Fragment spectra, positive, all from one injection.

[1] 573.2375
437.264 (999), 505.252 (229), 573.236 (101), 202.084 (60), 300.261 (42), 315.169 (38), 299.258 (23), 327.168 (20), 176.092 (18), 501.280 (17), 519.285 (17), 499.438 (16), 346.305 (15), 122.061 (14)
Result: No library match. Ranked ion formulas (unconfirmed): C22H38N4NaO12+ 0.10. It comes off at 533 s.

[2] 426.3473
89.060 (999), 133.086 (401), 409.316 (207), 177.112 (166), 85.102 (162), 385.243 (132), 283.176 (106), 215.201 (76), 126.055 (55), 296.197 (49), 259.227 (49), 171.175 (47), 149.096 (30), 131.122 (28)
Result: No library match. No formula scored well. By mass alone: 133.086 C6H13O3+, 126.055 C6H8NO2+, 89.060 C4H9O2+, 85.102 C6H13+. It comes off at 544 s.

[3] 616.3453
286.069 (999, C8H17NO8P+), 268.058 (194, C8H15NO7P+), 313.274 (193, C19H37O3+), 98.985 (187, H4O4P+), 207.006 (187, C6H8O6P+), 86.061 (167, C4H8NO+), 243.026 (139), 109.029 (109, C6H5O2+), 282.279 (85, C18H36NO+), 225.016 (84, C6H10O7P+), 127.039 (57, C6H7O3+), 171.005 (53, C3H8O6P+), 134.060 (47, C8H8NO+), 152.071 (43, C8H10NO2+)
Result: Tentative composition C27H55NO12P+. It comes off at 549 s.

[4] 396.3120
396.312 (999, C23H42NO4+ precursor), 96.045 (719, C5H6NO+), 355.216 (160), 373.228 (93), 85.029 (49, C4H5O2+), 357.999 (29), 97.102 (27), 107.086 (25), 394.752 (24), 341.858 (24), 252.252 (24), 107.906 (22), 131.866 (22), 243.962 (20)
Result: Tentative composition C23H42NO4+. A better scan would help confirm this. It comes off at 551 s.

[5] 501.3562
501.357 (999, C29H50NaO5+ precursor), 483.346 (226, C29H48NaO4+ (H2O lost)), 335.257 (8), 443.313 (8), 385.270 (6)
Result: Tentative composition C29H50NaO5+. It comes off at 558 s.

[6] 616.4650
89.060 (999, C4H9O2+), 133.086 (604, C6H13O3+), 85.102 (263, C6H13+), 177.113 (202, C8H17O4+), 117.092 (98, C6H13O2+), 83.086 (64, C6H11+), 599.435 (62), 583.740 (60), 87.045 (56, C4H7O2+), 229.216 (54), 251.123 (51), 208.254 (44), 221.140 (43, C10H21O5+)
Result: Tentatively CCCCCCCCCCOCCOCCOCCOCCOCCOCCOCCOCCOCCOCCO or a related isomer (C30H62O11, [M+NH4]+). Likely class: Organooxygen compounds. It comes off at 566 s.
Chance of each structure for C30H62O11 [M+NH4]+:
- CCCCCCCCCCOCCOCCOCCOCCOCCOCCOCCOCCOCCOCCO: 0.61
- none of these: 0.39

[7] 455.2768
155.011 (999, C3H8O5P+), 98.985 (454, H4O4P+), 229.048 (126, C6H14O7P+), 173.021 (120, C3H10O6P+), 97.102 (65, C7H13+), 83.086 (54, C6H11+), 95.086 (30), 111.118 (26), 81.071 (25), 85.102 (21), 109.102 (19), 123.117 (15), 135.117 (11), 125.133 (11)
Result: A weak lead: LPG O-15:1, C21H43O8P, [M+H]+. It comes off at 568 s.

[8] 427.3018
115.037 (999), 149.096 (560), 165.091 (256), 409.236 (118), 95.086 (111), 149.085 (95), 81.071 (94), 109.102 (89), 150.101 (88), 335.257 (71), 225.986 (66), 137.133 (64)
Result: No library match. No formula scored well. By mass alone: 137.133 C10H17+, 109.102 C8H13+, 95.086 C7H11+, 81.071 C6H9+. It comes off at 569 s.

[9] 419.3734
95.086 (999, C7H11+), 97.102 (808, C7H13+), 81.071 (792, C6H9+), 109.102 (618, C8H13+), 83.086 (601, C6H11+), 111.117 (481, C8H15+), 123.117 (293, C9H15+), 75.045 (201, C3H7O2+), 137.133 (189, C10H17+), 125.133 (172, C9H17+), 291.304 (106), 151.148 (90, C11H19+), 155.011 (78), 85.102 (74, C6H13+)
Result: Tentative composition C24H51O5+. It comes off at 587 s.

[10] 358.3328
95.086 (999, C7H11+), 97.102 (739, C7H13+), 109.102 (648, C8H13+), 81.071 (633, C6H9+), 83.086 (573, C6H11+), 75.045 (468, C3H7O2+), 111.117 (397, C8H15+), 123.117 (219, C9H15+), 107.050 (168, C7H7O+), 137.133 (157, C10H17+), 267.268 (156, C18H35O+ (C3H9NO2 lost)), 249.258 (155, C18H33+), 90.056 (153), 317.208 (147)
Result: Likely formula C21H40O3 ([M+NH4]+, ion C21H44NO3+). It comes off at 599 s.
Chance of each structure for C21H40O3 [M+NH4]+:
- (2-heptadec-8-enyl-1,3-dioxolan-4-yl)methanol, CCCCCCCCC=CCCCCCCCC1OCC(CO)O1: 0.09
- none of these: 0.91

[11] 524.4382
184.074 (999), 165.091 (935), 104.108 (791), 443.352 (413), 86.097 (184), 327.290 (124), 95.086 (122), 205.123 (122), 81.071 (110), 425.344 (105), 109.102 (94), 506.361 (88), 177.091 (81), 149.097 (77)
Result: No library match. No formula scored well. By mass alone: 149.097 C10H13O+, 109.102 C8H13+, 104.108 C5H14NO+, 95.086 C7H11+, 86.097 C5H12N+, 81.071 C6H9+. It comes off at 603 s.

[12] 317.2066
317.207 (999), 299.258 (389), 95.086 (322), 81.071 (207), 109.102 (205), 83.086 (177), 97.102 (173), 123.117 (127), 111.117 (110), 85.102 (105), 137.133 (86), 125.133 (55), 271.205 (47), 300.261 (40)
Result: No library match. No formula scored well. By mass alone: 137.133 C10H17+, 125.133 C9H17+, 123.117 C9H15+, 111.117 C8H15+, 109.102 C8H13+, 97.102 C7H13+, 95.086 C7H11+, 85.102 C6H13+, 83.086 C6H11+, 81.071 C6H9+. It comes off at 604 s.

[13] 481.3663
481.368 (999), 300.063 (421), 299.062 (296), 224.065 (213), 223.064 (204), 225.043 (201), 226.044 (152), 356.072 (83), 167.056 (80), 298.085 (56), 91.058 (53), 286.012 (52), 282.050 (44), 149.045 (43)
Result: Likely siloxane background ion. It comes off at 614 s.

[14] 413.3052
413.306 (999, C27H41O3+ precursor), 277.216 (275), 331.224 (223), 81.071 (205, C6H9+), 135.117 (196, C10H15+), 95.086 (174, C7H11+), 149.096 (162, C10H13O+), 109.102 (161, C8H13+), 121.102 (151, C9H13+), 395.295 (146, C27H39O2+ (H2O lost)), 107.086 (130, C8H11+), 151.076 (128, C9H11O2+), 367.301 (126, C26H39O+ (CH2O2 lost)), 133.101 (111, C10H13+)
Result: Likely formula C27H40O3 ([M+H]+, ion C27H41O3+). Likely class: Steroids and steroid derivatives. It comes off at 614 s.
Chance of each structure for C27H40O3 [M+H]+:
- CC(CCCC(C)C1CCC2C3C=CC4=CC(=O)CCC4(C)C3CCC12C)C(=O)O (in silico): 0.15
- COC(=O)CCCCC(C)C1CCC2C3C=CC4=CC(=O)CCC4(C)C3CCC12C: 0.04
- none of these: 0.81

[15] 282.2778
282.279 (999, C18H36NO+ precursor), 83.086 (507, C6H11+), 97.102 (473, C7H13+), 247.242 (396, C18H31+ (H2O + NH3 lost)), 95.086 (344, C7H11+), 265.253 (312, C18H33O+ (NH3 lost)), 81.071 (262, C6H9+), 111.117 (235, C8H15+), 135.117 (222, C10H15+), 109.101 (210, C8H13+), 100.076 (196, C5H10NO+), 121.101 (188, C9H13+), 149.133 (158, C11H17+), 114.092 (147, C6H12NO+)
Result: A weak lead: FA 18:1 amide, C18H35NO, [M+H]+. It comes off at 628 s.

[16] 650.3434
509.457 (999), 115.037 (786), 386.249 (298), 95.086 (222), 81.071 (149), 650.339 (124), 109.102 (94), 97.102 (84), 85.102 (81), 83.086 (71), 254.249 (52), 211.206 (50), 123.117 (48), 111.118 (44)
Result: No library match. No formula scored well. By mass alone: 109.102 C8H13+, 97.102 C7H13+, 95.086 C7H11+, 85.102 C6H13+, 83.086 C6H11+, 81.071 C6H9+. It comes off at 629 s.

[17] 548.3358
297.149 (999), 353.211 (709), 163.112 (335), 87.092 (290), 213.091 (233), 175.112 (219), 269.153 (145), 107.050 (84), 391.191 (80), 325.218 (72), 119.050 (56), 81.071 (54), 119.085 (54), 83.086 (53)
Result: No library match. No formula scored well. By mass alone: 107.050 C7H7O+, 87.092 C4H11N2+, 83.086 C6H11+, 81.071 C6H9+. It comes off at 630 s.

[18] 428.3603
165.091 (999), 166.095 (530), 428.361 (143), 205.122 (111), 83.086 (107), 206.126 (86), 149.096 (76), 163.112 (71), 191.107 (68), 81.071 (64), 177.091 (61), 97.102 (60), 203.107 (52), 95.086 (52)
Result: Tentative composition C29H47O2+. The selected precursor is its M+1 isotope peak. It comes off at 634 s.

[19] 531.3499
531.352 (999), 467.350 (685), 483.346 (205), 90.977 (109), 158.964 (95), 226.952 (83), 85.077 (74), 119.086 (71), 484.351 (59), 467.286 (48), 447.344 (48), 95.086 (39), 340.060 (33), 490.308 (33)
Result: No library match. No formula scored well. Neutral losses: CH4S to 483.346. By mass alone: 119.086 C9H11+, 95.086 C7H11+, 85.077 C4H9N2+. It comes off at 636 s.

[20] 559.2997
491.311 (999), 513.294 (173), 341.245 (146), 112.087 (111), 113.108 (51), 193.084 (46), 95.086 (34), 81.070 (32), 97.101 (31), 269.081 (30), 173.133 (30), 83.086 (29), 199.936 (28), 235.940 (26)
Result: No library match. No formula scored well. Neutral losses: CH2O2 to 513.294. By mass alone: 113.108 C6H13N2+, 112.087 C5H10N3+. It comes off at 637 s.

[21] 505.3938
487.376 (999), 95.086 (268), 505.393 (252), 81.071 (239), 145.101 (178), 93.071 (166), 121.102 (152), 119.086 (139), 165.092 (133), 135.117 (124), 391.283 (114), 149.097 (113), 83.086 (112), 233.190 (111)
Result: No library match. No formula scored well. By mass alone: 149.097 C10H13O+, 145.101 C11H13+, 135.117 C10H15+, 121.102 C9H13+, 119.086 C9H11+, 95.086 C7H11+, 93.071 C7H9+, 83.086 C6H11+, 81.071 C6H9+. It comes off at 639 s.

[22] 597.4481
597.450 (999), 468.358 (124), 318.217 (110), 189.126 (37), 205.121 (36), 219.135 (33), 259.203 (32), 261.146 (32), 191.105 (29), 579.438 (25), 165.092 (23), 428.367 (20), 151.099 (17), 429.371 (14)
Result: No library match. No formula scored well. Neutral losses: H2O to 579.438. It comes off at 651 s.

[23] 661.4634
661.463 (999, C37H66NaO8+ precursor), 489.355 (182, C28H50NaO5+), 405.225 (105, C21H34NaO6+), 109.102 (79, C8H13+), 195.099 (42, C9H16NaO3+), 467.374 (27), 90.977 (19), 81.071 (19, C6H9+), 173.117 (19, C9H17O3+), 95.086 (17, C7H11+), 158.964 (14), 119.086 (14, C9H11+), 400.763 (13)
Result: Tentative composition C37H66NaO8+. It comes off at 675 s.

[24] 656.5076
467.374 (999, C28H51O5+), 383.244 (966, C21H35O6+), 109.102 (822, C8H13+), 173.117 (303, C9H17O3+), 81.071 (186, C6H9+), 155.107 (182, C9H15O2+), 95.086 (155, C7H11+), 119.086 (88, C9H11+), 83.086 (78, C6H11+), 423.353 (56), 639.668 (54), 135.118 (48, C10H15+), 269.329 (45), 453.027 (45)
Result: Tentative composition C37H70NO8+. It comes off at 676 s.

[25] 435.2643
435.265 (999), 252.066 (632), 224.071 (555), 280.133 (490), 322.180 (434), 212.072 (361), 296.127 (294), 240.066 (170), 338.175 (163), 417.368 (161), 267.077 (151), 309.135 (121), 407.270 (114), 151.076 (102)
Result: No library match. No formula scored well. Neutral losses: CO to 407.270. It comes off at 677 s.

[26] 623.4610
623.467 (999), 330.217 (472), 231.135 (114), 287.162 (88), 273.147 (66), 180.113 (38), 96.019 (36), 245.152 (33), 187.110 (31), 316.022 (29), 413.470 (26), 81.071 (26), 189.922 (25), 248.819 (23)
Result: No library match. No formula scored well. By mass alone: 96.019 C3H2N3O+, 81.071 C6H9+. It comes off at 693 s.

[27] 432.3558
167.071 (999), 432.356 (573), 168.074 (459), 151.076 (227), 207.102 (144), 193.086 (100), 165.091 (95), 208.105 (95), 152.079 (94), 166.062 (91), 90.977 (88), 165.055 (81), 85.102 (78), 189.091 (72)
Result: Tentative composition C28H47O3+. The selected precursor is its M+1 isotope peak. It comes off at 699 s.

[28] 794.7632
534.525 (999, C35H68NO2+), 552.536 (403, C35H70NO3+), 284.295 (238, C18H38NO+), 266.285 (187, C18H36N+), 268.263 (141, C17H34NO+), 95.086 (134, C7H11+), 81.071 (122, C6H9+), 83.086 (90, C6H11+), 97.102 (86, C7H13+), 109.102 (63, C8H13+), 516.514 (62), 570.544 (54), 298.310 (50), 280.299 (46)
Result: Likely formula C50H99NO5 ([M+H]+, ion C50H100NO5+). Likely class: Fatty Acyls. It comes off at 715 s.
Chance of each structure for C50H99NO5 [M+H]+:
- CCCCCCCCCCCCCCCC(O)C(CO)NC(=O)CC(CCCCCCCCCCCCCC)OC(=O)CCCCCCCCCCCCCC: 0.30
- none of these: 0.70

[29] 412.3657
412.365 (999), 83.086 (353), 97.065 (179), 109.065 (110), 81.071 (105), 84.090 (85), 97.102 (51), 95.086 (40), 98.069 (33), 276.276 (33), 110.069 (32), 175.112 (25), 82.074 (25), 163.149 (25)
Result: Likely formula C29H46O ([M+H]+, ion C29H47O+). Likely class: Steroids and steroid derivatives. The selected precursor is its M+1 isotope peak. It comes off at 751 s.

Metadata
Sample origin: Mus musculus
MS platform: Q Exactive
Sample metadata: method: C18 reverse phase, positive ESI, Q Exactive; treatment: normal chow diet (control); material: feces; time: day 82; extract: methanol-water (4:1); health: healthy
Data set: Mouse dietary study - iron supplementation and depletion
Keywords: Dietary study, iron, metals
MassIVE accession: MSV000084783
